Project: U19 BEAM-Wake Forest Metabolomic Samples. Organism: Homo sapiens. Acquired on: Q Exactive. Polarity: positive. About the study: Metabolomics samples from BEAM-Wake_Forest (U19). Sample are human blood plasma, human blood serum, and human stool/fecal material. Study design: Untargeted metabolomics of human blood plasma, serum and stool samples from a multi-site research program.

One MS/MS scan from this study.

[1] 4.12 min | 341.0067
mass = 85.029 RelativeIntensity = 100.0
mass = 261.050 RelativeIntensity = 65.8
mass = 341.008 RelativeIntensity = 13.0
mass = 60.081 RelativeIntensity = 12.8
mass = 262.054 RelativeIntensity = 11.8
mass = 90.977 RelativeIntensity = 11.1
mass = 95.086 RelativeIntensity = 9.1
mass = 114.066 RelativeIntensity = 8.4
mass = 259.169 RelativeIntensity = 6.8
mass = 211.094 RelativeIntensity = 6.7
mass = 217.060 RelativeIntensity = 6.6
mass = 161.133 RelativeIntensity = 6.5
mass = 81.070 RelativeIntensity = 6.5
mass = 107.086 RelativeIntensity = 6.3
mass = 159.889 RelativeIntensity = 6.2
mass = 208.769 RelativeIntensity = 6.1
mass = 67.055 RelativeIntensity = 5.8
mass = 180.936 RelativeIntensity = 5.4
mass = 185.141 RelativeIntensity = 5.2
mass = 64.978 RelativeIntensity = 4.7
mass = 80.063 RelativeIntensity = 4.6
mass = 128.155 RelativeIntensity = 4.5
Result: Mass differences fit SO3 to 261.050. Fragments with one fitting formula: 114.066 C4H8N3O+, 107.086 C8H11+, 95.086 C7H11+, 85.029 C4H5O2+, 81.070 C6H9+, 67.055 C5H7+, 60.081 C3H10N+.
